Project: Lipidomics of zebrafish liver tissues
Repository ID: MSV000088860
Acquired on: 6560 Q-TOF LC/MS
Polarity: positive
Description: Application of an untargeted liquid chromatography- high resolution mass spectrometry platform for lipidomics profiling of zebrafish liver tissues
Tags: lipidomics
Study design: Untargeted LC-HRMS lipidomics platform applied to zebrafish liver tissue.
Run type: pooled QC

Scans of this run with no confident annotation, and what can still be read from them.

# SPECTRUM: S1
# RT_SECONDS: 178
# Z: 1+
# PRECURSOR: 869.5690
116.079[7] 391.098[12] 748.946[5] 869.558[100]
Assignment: Ion formula probably C42H86KO15+. This ion alone may not settle the call.

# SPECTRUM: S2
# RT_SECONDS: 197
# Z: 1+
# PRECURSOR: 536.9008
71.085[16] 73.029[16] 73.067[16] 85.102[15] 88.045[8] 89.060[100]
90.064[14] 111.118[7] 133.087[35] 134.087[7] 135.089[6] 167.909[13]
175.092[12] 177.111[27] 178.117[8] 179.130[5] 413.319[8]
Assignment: Small ions: 133.087 C6H13O3+, 89.060 C4H9O2+, 85.102 C6H13+, 73.029 C3H5O2+, 71.085 C5H11+. Possible markers: 133.087 (polyethylene glycol unit), 89.060 (polyethylene glycol unit).

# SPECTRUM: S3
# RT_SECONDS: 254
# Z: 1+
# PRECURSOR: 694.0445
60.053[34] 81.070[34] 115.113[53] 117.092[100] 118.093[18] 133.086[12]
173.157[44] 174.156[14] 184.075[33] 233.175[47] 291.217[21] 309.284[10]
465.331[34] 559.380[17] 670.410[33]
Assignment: Small ions: 115.113 C7H15O+, 81.070 C6H9+.

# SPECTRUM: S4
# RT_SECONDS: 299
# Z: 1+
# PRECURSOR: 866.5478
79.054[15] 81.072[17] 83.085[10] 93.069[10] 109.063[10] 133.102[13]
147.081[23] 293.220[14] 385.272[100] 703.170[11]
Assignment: Small ions: 133.102 C10H13+, 93.069 C7H9+, 83.085 C6H11+, 79.054 C6H7+.

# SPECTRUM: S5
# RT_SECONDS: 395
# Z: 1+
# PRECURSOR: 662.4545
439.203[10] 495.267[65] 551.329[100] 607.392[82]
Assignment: Candidate ion formulas, none certain: C34H64NO11+ (score 0.12, explains 100%).

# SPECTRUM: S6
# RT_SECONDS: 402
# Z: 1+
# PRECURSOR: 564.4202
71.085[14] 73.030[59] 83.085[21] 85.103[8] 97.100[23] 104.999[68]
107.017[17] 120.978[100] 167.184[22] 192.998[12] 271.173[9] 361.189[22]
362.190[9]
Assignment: Small ions: 97.100 C7H13+, 83.085 C6H11+, 71.085 C5H11+.

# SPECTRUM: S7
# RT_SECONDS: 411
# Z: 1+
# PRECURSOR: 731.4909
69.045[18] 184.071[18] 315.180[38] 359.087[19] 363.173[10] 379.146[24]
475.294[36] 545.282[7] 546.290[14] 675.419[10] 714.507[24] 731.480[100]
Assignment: Mass differences fit C4H8 to 675.419. Small ions: 69.045 C3H5N2+.
